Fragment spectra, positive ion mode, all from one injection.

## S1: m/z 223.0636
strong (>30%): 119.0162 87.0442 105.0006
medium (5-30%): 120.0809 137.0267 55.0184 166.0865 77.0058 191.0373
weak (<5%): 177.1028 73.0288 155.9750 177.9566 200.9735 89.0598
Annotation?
By mass alone: 120.0809 C8H10N+, 87.0442 C4H7O2+, 55.0184 C3H3O+. Commonly read as 120.0809 (phenylalanine immonium), though other structures fit. RT = 53 s

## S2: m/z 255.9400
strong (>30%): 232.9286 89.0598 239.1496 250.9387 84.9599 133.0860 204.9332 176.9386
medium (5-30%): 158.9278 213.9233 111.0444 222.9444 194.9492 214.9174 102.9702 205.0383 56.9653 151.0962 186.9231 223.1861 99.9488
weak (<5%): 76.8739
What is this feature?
Reads as inorganic or metal-containing ion. RT = 53 s

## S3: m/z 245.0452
strong (>30%): 159.0087 [C4H8NaO3S+ (loss of C4H6O2)]
medium (5-30%): 245.0461 [precursor] 217.0755 109.0260 [C4H6NaO2+ (loss of C4H8O3S)] 199.0640
weak (<5%): 84.9599
Which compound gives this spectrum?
C8H14NaO5S+; most likely C8H14O5S as [M+Na]+. No structure assigned. RT = 55 s

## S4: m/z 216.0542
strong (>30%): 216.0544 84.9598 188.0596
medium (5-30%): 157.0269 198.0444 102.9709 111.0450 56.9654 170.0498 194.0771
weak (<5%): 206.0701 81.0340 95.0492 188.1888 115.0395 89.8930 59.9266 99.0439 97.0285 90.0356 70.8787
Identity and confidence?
Probably not a sample metabolite as such: calcium adduct ion, CaC8H13N2ONa+. RT = 56 s

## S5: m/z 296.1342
strong (>30%): 164.0933 [C7H10N5+ (loss of C5H8O4)] 74.0967 [C4H12N+]
medium (5-30%): 86.0965 [C5H12N+] 296.1319 232.9283 84.9599
weak (<5%): 87.0440 119.1286 111.9568 239.9175 132.0804 58.9931 63.0257 66.9479
What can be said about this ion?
[M+H]+ of C12H17N5O4; a weak lead is n6-ethyladenosine, CCNc1ncnc2c1ncn2C1OC(CO)C(O)C1O or something close to it. RT = 57 s.
Candidates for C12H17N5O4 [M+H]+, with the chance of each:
  N6,N6-Dimethyladenosine, CN(C)c1ncnc2c1ncn2C1OC(CO)C(O)C1O (0.22)
  n6-ethyladenosine, CCNc1ncnc2c1ncn2C1OC(CO)C(O)C1O (0.06)
  none of these (0.72)

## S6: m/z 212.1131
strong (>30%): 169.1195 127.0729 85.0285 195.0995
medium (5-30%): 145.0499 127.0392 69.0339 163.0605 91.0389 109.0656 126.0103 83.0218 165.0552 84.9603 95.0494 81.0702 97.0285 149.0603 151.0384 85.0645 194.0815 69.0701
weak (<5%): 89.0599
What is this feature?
Ion formula C7H18NO6+; adduct and structure open. A better scan would help confirm this. Some main peaks are unassigned, so the spectrum may be mixed. RT = 57 s

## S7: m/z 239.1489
strong (>30%): 89.0598 [C4H9O2+ (loss of C6H14O4)] 216.0546 133.0860 [C6H13O3+ (loss of C4H10O3)]
medium (5-30%): 84.9598 198.0430 234.0651 188.0591 195.1233 [C8H19O5+ (loss of C2H4O)] 102.9708 239.1484 [precursor]
weak (<5%): 151.0964 177.1127
Best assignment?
[M+H]+ of C10H22O6; best candidate, uncertain: pentaethylene glycol, OCCOCCOCCOCCOCCO. Class: Organooxygen compounds. A better scan would help confirm this. RT = 58 s.
Candidates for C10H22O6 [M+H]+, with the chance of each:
  pentaethylene glycol, OCCOCCOCCOCCOCCO (0.60)
  none of these (0.40)

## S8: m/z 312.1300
strong (>30%): 312.1299 [precursor] 208.0833 [C8H10N5O2+ (loss of C4H8O3)] 280.1027 [C11H14N5O4+ (loss of CH4O)] 73.0286 [C3H5O2+]
medium (5-30%): 216.0551 89.0597 [C4H9O2+] 192.9105 84.9598 248.8996 70.0654 [C4H8N+] 178.0718 266.9121 72.0812 [C4H10N+] 133.0865 [C6H13O3+ (loss of C6H5N5O2)] 61.0289 [C2H5O2+] 303.1212 85.1015 [C6H13+] 270.1707 160.1277 91.8788 74.0326
weak (<5%): 56.9568
Best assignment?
C12H18N5O5+; most likely C12H17N5O5 as [M+H]+. No structure assigned. Class: Purine nucleosides. A better scan would help confirm this. RT = 58 s.
Candidates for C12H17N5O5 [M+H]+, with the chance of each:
  COCNc1ncnc2c1ncn2C1OC(CO)C(O)C1O (0.39)
  none of these (0.61)

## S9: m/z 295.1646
strong (>30%): 86.0965 [C5H12N+] 164.0931
medium (5-30%): 74.0968 [C4H12N+] 120.0812 [C8H10N+ (loss of C7H13NO4)]
weak (<5%): 165.0552 [C9H9O3+ (loss of C6H14N2O)] 182.0823 231.1147 166.0869 99.0446 75.0094
Annotation?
[M+H]+ of C15H22N2O4; a weak lead is H-Leu-Tyr-OH, CC(C)CC(N)C(=O)NC(Cc1ccc(O)cc1)C(=O)O or something close to it. Class: Carboxylic acids and derivatives. RT = 59 s.
Candidates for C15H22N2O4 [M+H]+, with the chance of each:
  H-Leu-Tyr-OH, CC(C)CC(N)C(=O)NC(Cc1ccc(O)cc1)C(=O)O (0.14)
  Ile-Tyr, CCC(C)C(N)C(=O)NC(Cc1ccc(O)cc1)C(=O)O (0.08)
  2-(6-aminohexanoylamino)-3-(4-hydroxyphenyl)propanoic acid, NCCCCCC(=O)NC(Cc1ccc(O)cc1)C(=O)O (0.04)
  none of these (0.74)

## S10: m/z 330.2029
strong (>30%): 70.0654 [C4H8N+] 217.1185 [C9H17N2O4+ (loss of C6H11NO)] 86.0963 [C5H12N+]
medium (5-30%): 330.2021 [precursor] 183.1498 [C10H19N2O+ (loss of C5H9NO4)] 116.0708 [C5H10NO2+] 211.1446 [C11H19N2O2+ (loss of C4H9NO3)] 114.0917 [C6H12NO+] 191.8613
weak (<5%): 199.1062 269.1321 145.9339
Best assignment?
[M+H]+ of C15H27N3O5; a weak lead is Ile-Pro-Thr, CCC(C)C(N)C(=O)N1CCCC1C(=O)NC(C(=O)O)C(C)O or something close to it. Class: Carboxylic acids and derivatives. RT = 60 s.
Candidates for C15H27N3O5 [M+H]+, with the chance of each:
  Ile-Pro-Thr, CCC(C)C(N)C(=O)N1CCCC1C(=O)NC(C(=O)O)C(C)O (0.61)
  Leu-Pro-Thr, CC(C)CC(N)C(=O)N1CCCC1C(=O)NC(C(=O)O)C(C)O (0.12)
  none of these (0.27)

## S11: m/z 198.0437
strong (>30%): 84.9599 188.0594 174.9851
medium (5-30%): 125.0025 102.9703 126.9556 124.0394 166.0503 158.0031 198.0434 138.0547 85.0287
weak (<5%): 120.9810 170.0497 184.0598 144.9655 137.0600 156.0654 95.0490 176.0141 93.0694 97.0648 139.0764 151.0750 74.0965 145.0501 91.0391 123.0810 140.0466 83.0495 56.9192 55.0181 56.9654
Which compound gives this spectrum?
Probably not a sample metabolite as such: calcium adduct ion, CaC7H12NO3+. RT = 61 s

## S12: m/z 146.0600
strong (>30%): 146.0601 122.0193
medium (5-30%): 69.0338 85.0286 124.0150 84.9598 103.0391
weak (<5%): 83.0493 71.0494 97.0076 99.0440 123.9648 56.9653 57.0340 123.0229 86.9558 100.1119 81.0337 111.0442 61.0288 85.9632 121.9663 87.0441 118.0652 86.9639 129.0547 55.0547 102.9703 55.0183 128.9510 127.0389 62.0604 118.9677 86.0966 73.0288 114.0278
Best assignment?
Ion formula C9H8NO+; adduct and structure open. A better scan would help confirm this. RT = 62 s

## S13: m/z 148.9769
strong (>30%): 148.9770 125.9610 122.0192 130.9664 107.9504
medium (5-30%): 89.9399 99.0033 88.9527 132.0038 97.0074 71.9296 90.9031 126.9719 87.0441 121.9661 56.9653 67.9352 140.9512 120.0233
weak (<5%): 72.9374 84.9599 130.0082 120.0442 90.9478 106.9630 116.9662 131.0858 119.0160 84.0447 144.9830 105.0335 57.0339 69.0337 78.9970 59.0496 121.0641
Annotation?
Reads as inorganic or metal-containing ion. RT = 62 s

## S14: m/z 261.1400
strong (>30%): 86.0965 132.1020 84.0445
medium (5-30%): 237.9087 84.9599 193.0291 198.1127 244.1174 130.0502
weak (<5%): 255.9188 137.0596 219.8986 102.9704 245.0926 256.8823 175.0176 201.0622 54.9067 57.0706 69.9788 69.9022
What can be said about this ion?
By mass alone: 86.0965 C5H12N+, 84.0445 C4H6NO+. Commonly read as 86.0965 (leucine or isoleucine immonium), 84.0445 (glutamate or glutamine fragment), though other structures fit. RT = 63 s

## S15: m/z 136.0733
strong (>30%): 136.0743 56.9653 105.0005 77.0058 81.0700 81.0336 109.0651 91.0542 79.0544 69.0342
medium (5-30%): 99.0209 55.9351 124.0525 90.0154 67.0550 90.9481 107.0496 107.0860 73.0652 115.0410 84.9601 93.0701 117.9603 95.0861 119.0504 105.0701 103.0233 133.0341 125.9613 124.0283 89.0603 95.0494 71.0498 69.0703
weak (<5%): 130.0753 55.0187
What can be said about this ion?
Ion formula C6H11NNaO+; adduct and structure open. Another ion of the same compound would help confirm this. RT = 64 s

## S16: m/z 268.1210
strong (>30%): 119.0162 [C4H7O2S+ (loss of C6H15NO3)] 105.0006 [C3H5O2S+ (loss of C7H17NO3)] 87.0442 [C4H7O2+ (loss of C6H15NO3S)] 223.0637 [C8H15O5S+ (loss of C2H7N)] 137.0268 [C4H9O3S+ (loss of C6H13NO2)]
medium (5-30%): 191.0372 [C7H11O4S+ (loss of C3H11NO)] 205.0532 [C8H13O4S+ (loss of C2H9NO)] 55.0184 [C3H3O+]
weak (<5%): 77.0060 73.0288
Which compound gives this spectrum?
C10H22NO5S+; most likely C10H18O5S as [M+NH4]+. No structure assigned. RT = 64 s

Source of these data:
Source given for the study: environmental samples
Acquired on: Q Exactive
Preparation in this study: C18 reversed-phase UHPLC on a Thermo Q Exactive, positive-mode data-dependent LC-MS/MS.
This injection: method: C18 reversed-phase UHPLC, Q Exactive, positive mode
Data set: EMP 500 Metabolomics
Keywords: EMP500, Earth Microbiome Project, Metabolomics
